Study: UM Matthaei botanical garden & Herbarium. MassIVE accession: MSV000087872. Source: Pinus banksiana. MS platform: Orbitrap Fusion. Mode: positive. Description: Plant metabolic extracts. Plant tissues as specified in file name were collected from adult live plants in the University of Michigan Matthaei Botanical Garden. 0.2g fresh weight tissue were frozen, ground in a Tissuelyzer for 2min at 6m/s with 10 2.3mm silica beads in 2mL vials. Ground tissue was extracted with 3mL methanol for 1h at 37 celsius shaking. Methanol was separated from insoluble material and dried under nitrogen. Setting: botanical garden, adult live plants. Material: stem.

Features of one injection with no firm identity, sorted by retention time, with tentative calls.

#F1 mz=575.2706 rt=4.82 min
393.1909 30.15 = C21H29O7+
249.1486 96.97 = C15H21O3+
231.1381 100.00 = C15H19O2+
221.1537 50.10 = C14H21O2+
203.1432 96.97 = C14H19O+
185.1327 21.51 = C14H17+
121.1015 15.17 = C9H13+
111.0808 40.87 = C7H11O+
85.0654 13.38 = C5H9O+
83.0498 24.22 = C5H7O+
Likely formula C27H42O13 ([M+H]+, ion C27H43O13+). (p = 0.85)

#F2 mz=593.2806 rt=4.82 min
411.2014 34.23 = C21H31O8+
393.1909 38.94
267.1593 20.17 = C15H23O4+
249.1486 100.00 = C15H21O3+
231.1380 47.29 = C15H19O2+
221.1537 53.03 = C14H21O2+
203.1432 48.54 = C14H19O+
121.1015 20.83 = C9H13+
101.0601 12.41 = C5H9O2+
85.0654 18.47 = C5H9O+
Likely formula C27H44O14 ([M+H]+, ion C27H45O14+). (p = 0.90)

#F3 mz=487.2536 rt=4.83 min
395.2067 39.09 = C21H31O7+ (C3H8O3 lost)
233.1537 85.74 = C15H21O2+
215.1432 17.64 = C15H19O+
205.1588 100.00 = C14H21O+
197.0811 12.52 = C10H13O4+
187.1482 76.56 = C14H19+
147.1169 11.43 = C11H15+
145.1013 25.17 = C11H13+
131.0857 11.33 = C10H11+
85.0654 8.03 = C5H9O+
Best ion formula, uncertain: C24H39O10+. (p = 0.76)

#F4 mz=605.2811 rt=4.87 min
411.2019 31.32 = C21H31O8+
393.1910 38.48 = C21H29O7+
267.1592 15.81 = C15H23O4+
249.1487 100.00 = C15H21O3+
231.1382 44.53 = C15H19O2+
221.1539 60.45 = C14H21O2+
203.1433 48.24 = C14H19O+
121.1014 22.13 = C9H13+
101.0601 13.29 = C5H9O2+
85.0654 19.20 = C5H9O+
Likely formula C28H44O14 ([M+H]+, ion C28H45O14+). (p = 0.83)

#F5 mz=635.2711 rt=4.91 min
635.2713 100.00 = C33H39N4O9+ (precursor)
605.2609 54.74 = C32H37N4O8+ (CH2O lost)
587.2512 9.48 = C32H35N4O7+ (CH4O2 lost)
482.1922 24.51 = C25H28N3O7+
456.2132 55.66 = C24H30N3O6+
452.1825 12.09 = C24H26N3O6+
426.2025 88.82 = C23H28N3O5+
406.1761 8.76 = C23H24N3O4+
382.2126 17.14 = C22H28N3O3+
380.1972 6.93 = C22H26N3O3+
Best ion formula, uncertain: C33H39N4O9+. (p = 0.66)

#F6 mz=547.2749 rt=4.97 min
411.2014 40.50 = C21H31O8+
393.1909 47.19
267.1592 21.78 = C15H23O4+
249.1486 100.00 = C15H21O3+
231.1380 42.77 = C15H19O2+
221.1537 54.15 = C14H21O2+
203.1432 45.24 = C14H19O+
121.1014 21.26 = C9H13+
101.0601 12.96 = C5H9O2+
85.0654 18.46 = C5H9O+
Likely formula C26H42O12 ([M+H]+, ion C26H43O12+). (p = 0.76)

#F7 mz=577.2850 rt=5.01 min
411.2013 36.04 = C21H31O8+
393.1907 45.87
267.1594 20.36 = C15H23O4+
249.1485 100.00 = C15H21O3+
231.1379 45.39 = C15H19O2+
221.1536 57.91 = C14H21O2+
203.1432 46.04 = C14H19O+
121.1014 22.85 = C9H13+
101.0601 14.75 = C5H9O2+
85.0654 19.04 = C5H9O+
Best ion formula, uncertain: C27H45O13+. (p = 0.59)

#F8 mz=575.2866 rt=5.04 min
575.2862 100.00 = C32H39N4O6+ (precursor)
545.2760 19.78 = C31H37N4O5+ (CH2O lost)
438.2025 72.27 = C24H28N3O5+
408.1919 43.04 = C23H26N3O4+
249.1480 2.19
Best ion formula, uncertain: C32H39N4O6+. (p = 0.63)

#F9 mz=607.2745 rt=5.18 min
607.2733 100.00 = C31H43O12+ (precursor)
411.2011 7.92 = C21H31O8+
393.1910 18.66 = C21H29O7+
249.1485 42.92 = C15H21O3+
231.1380 22.73 = C15H19O2+
221.1537 30.10 = C14H21O2+
203.1430 24.44 = C14H19O+
185.1328 7.73 = C14H17+
121.1014 13.06 = C9H13+
85.0654 12.16 = C5H9O+
Best ion formula, uncertain: C31H43O12+. (p = 0.79)

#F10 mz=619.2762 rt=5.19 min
619.2761 83.50 = C33H39N4O8+ (precursor)
589.2661 18.57 = C32H37N4O7+ (CH2O lost)
482.1925 100.00 = C25H28N3O7+
452.1818 98.73 = C24H26N3O6+
408.1920 17.65 = C23H26N3O4+
406.1754 3.52
285.1236 3.00
Likely formula C33H38N4O8 ([M+H]+, ion C33H39N4O8+). (p = 0.75)

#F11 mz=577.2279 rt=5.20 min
409.1854 19.07 = C21H29O8+
391.1750 16.64 = C21H27O7+
249.1488 20.28 = C15H21O3+
247.1329 100.00 = C15H19O3+
219.1381 22.55 = C14H19O2+
217.1224 49.93 = C14H17O2+
151.0392 14.54 = C8H7O3+
149.0598 74.32 = C9H9O2+
141.0911 15.73 = C8H13O2+
85.0654 36.82 = C5H9O+
Likely formula C29H36O12 ([M+H]+, ion C29H37O12+). (p = 0.74)

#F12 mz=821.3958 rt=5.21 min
411.2017 22.61 = C21H31O8+
393.1908 43.55 = C21H29O7+
249.1485 100.00 = C15H21O3+
231.1380 65.38 = C15H19O2+
221.1535 52.69 = C14H21O2+
203.1432 64.45 = C14H19O+
185.1326 15.67 = C14H17+
121.1015 21.57 = C9H13+
111.0808 21.50 = C7H11O+
85.0654 19.40 = C5H9O+
Best ion formula, uncertain: C42H61O16+. A better scan would help confirm this. (p = 0.71)

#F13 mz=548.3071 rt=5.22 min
411.2014 100.00
393.1908 59.77
323.1864 5.75 = C18H27O5+
249.1485 71.04 = C15H21O3+
231.1381 26.51 = C15H19O2+
221.1536 36.60 = C14H21O2+
203.1433 24.46 = C14H19O+
149.0963 6.22 = C10H13O+
121.1015 10.21 = C9H13+
85.0654 13.50 = C5H9O+
Likely formula C26H42O11 ([M+NH4]+, ion C26H46NO11+). (p = 0.97)

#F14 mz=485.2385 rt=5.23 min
393.1910 38.16 = C21H29O7+ (C3H8O3 lost)
351.1805 17.85 = C19H27O6+
317.0844 100.00
271.1014 45.66 = C9H19O9+
249.1485 71.45 = C15H21O3+
231.1380 65.47 = C15H19O2+
221.1536 37.24 = C14H21O2+
203.1431 45.55 = C14H19O+
121.1014 20.35 = C9H13+
111.0807 19.13 = C7H11O+
Best ion formula, uncertain: C24H37O10+. (p = 0.68)

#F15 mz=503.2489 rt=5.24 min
411.2015 62.40 = C21H31O8+ (C3H8O3 lost)
393.1909 39.99 = C21H29O7+
249.1486 100.00 = C15H21O3+
231.1380 39.31 = C15H19O2+
221.1537 57.96 = C14H21O2+
203.1432 49.39 = C14H19O+
185.1327 13.29 = C14H17+
121.1014 29.91 = C9H13+
101.0602 13.78 = C5H9O2+
85.0654 19.75 = C5H9O+
Likely formula C24H38O11 ([M+H]+, ion C24H39O11+). (p = 0.73)

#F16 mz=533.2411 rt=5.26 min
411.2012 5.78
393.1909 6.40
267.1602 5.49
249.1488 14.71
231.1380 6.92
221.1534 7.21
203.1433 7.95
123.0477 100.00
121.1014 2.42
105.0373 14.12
Tentative formulas, best first: C25H41O10S+ (95% of fragment height). Under C25H41O10S+: fragment formulas: 411.2012 C21H31O8+, 393.1909 C21H29O7+, 267.1602 C15H23O4+, 249.1488 C15H21O3+, 231.1380 C15H19O2+, 221.1534 C14H21O2+, 203.1433 C14H19O+, 123.0477 C4H11O2S+, 105.0373 C4H9OS+.

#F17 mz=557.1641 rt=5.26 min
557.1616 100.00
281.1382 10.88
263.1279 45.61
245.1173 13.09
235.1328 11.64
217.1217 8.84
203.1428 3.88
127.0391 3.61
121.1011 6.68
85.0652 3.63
By mass alone: 127.0391 C6H7O3+, 121.1011 C9H13+, 85.0652 C5H9O+. Tentative formulas, best first: C26H30NaO12+ (89% of fragment height).

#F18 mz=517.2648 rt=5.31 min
411.2014 34.06 = C21H31O8+
393.1910 40.97
267.1591 17.92 = C15H23O4+
249.1486 100.00 = C15H21O3+
231.1380 45.02 = C15H19O2+
221.1538 56.59 = C14H21O2+
203.1432 49.19 = C14H19O+
121.1015 24.46 = C9H13+
101.0602 12.93 = C5H9O2+
85.0654 18.54 = C5H9O+
Likely formula C25H40O11 ([M+H]+, ion C25H41O11+). (p = 0.77)

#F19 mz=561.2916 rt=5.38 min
411.2014 35.64 = C21H31O8+
393.1908 41.77
267.1590 18.97 = C15H23O4+
249.1487 100.00 = C15H21O3+
231.1381 41.75 = C15H19O2+
221.1537 54.93 = C14H21O2+
203.1432 45.97 = C14H19O+
121.1015 21.72 = C9H13+
101.0602 13.70 = C5H9O2+
85.0654 17.72 = C5H9O+
Likely formula C27H44O12 ([M+H]+, ion C27H45O12+). (p = 0.79)

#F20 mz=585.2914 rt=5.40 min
411.2015 39.16 = C21H31O8+
393.1907 44.87 = C21H29O7+
267.1591 21.28 = C15H23O4+
249.1485 100.00 = C15H21O3+
231.1380 43.29 = C15H19O2+
221.1537 55.66 = C14H21O2+
203.1432 51.51 = C14H19O+
121.1014 23.55 = C9H13+
101.0602 14.09 = C5H9O2+
85.0654 22.97 = C5H9O+
Best ion formula, uncertain: C29H45O12+. (p = 0.81)

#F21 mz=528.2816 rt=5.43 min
411.2012 13.13 = C21H31O8+
393.1915 9.78 = C21H29O7+
267.1578 7.15
249.1486 25.51 = C15H21O3+
231.1382 10.56 = C15H19O2+
221.1534 14.56 = C14H21O2+
203.1433 10.89 = C14H19O+
118.0866 100.00
101.0601 4.43 = C5H9O2+
100.0762 27.12
Best ion formula, uncertain: C26H42NO10+. A better scan would help confirm this. (p = 0.78)

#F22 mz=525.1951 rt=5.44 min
525.2020 24.48
513.5278 2.01
363.1414 100.00 = C17H24NaO7+
231.1379 4.65 = C15H19O2+
203.1430 2.67
Best ion formula, uncertain: C23H34NaO12+. (p = 0.73)

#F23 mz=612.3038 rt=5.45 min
411.2007 52.00 = C21H31O8+
393.1915 67.38 = C21H29O7+
375.1813 10.74 = C21H27O6+
267.1588 33.94 = C15H23O4+
249.1484 100.00 = C15H21O3+
231.1376 35.45 = C15H19O2+
221.1543 55.91 = C14H21O2+
203.1430 41.21 = C14H19O+
121.1012 19.86 = C9H13+
85.0654 23.30 = C5H9O+
Best ion formula, uncertain: C30H46NO12+. A better scan would help confirm this. (p = 0.52).
Structure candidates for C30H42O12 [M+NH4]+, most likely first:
  CCCCOC(c1ccc(O)c(OC)c1)C1COC(c2ccc(O)c(OC)c2)C1COC1OC(CO)C(O)C(O)C1O (0.15)
  something else (0.85)

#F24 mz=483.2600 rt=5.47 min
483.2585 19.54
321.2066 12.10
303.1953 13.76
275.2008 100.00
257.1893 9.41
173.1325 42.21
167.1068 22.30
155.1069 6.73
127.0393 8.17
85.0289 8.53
Losses from the precursor: C6H10O5 to 321.2066, C6H12O6 to 303.1953. Tentative formulas, best first: C25H39O9+ (91% of fragment height); C26H35N4O5+ (97% of fragment height). Under C25H39O9+: main product ions: 321.2066 C19H29O4+, 303.1953 C19H27O3+, 275.2008 C18H27O2+, 257.1893 C18H25O+, 173.1325 C13H17+, 167.1068 C10H15O2+, 155.1069 C9H15O2+, 127.0393 C6H7O3+, 85.0289 C4H5O2+.

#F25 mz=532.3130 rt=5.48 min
335.2220 40.53 = C20H31O4+
317.2110 47.66
299.2006 22.31
289.2157 46.83 = C19H29O2+
271.2059 100.00 = C19H27O+
253.1952 23.84 = C19H25+
243.2116 12.38 = C18H27+
211.1481 10.22 = C16H19+
201.1630 24.79 = C15H21+
193.1226 12.61 = C12H17O2+
Tentatively CC1(CCOC2OC(CO)C(O)C(O)C2O)CCC23OC2(C1)C(O)CC1C(C)(C(=O)O)CCCC13C or a related isomer (C26H42O10, [M+NH4]+). (p = 0.58).
Structure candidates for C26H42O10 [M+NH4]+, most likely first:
  CC1(CCOC2OC(CO)C(O)C(O)C2O)CCC23OC2(C1)C(O)CC1C(C)(C(=O)O)CCCC13C (0.13)
  CC1(CCOC2OC(CO)C(O)C(O)C2O)CCC2(O)C(CC(=O)C3C(C)(C(=O)O)CCCC32C)C1 (0.07)
  CC12CCC3C(CC(O)C4C(C)(C(=O)O)CCCC34C)(C1)OC2COC1OC(CO)C(O)C(O)C1O (0.06)
  something else (0.74)

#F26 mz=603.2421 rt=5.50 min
603.2421 100.00 = C29H40NaO12+ (precursor)
585.2266 2.83
435.1982 16.88 = C21H32NaO8+
334.8492 1.76
165.0911 1.69 = C10H13O2+
121.1021 1.60 = C9H13+
82.9155 1.30
62.9783 1.27
Best ion formula, uncertain: C29H40NaO12+. (p = 0.73)

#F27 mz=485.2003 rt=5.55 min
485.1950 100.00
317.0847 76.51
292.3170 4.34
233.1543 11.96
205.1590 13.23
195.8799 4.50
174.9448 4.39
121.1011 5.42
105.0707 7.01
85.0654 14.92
By mass alone: 121.1011 C9H13+, 105.0707 C8H9+, 85.0654 C5H9O+. Tentative formulas, best first: C21H34NaO11+ (67% of fragment height); C27H33O6S+ (67% of fragment height).

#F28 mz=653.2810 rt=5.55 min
411.2015 20.13 = C21H31O8+
393.1905 43.41 = C21H29O7+
267.1596 17.49 = C15H23O4+
249.1486 100.00 = C15H21O3+
231.1380 50.00 = C15H19O2+
221.1536 55.32 = C14H21O2+
203.1432 51.90 = C14H19O+
121.1014 28.08 = C9H13+
101.0602 14.71 = C5H9O2+
85.0654 26.68 = C5H9O+
Likely formula C32H44O14 ([M+H]+, ion C32H45O14+). (p = 0.82)

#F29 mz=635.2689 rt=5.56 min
393.1915 33.98 = C21H29O7+
375.1787 11.29 = C21H27O6+
249.1476 39.53 = C15H21O3+
231.1381 100.00 = C15H19O2+
225.0755 46.09 = C11H13O5+
203.1431 64.89 = C14H19O+
151.0391 20.01 = C8H7O3+
111.0808 63.87 = C7H11O+
85.0653 15.66 = C5H9O+
83.0497 45.39 = C5H7O+
Best ion formula, uncertain: C32H43O13+. (p = 0.60)

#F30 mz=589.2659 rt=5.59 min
589.2575 18.57
452.1816 11.76 = C24H26N3O6+
426.2023 100.00 = C23H28N3O5+
233.1546 13.48 = C15H21O2+
205.1586 22.45 = C14H21O+
187.1481 18.84 = C14H19+
147.1173 4.61 = C11H15+
145.1008 8.17 = C11H13+
131.0854 4.35 = C10H11+
85.0654 4.39 = C5H9O+
Likely formula C32H36N4O7 ([M+H]+, ion C32H37N4O7+). A better scan would help confirm this. (p = 0.71)
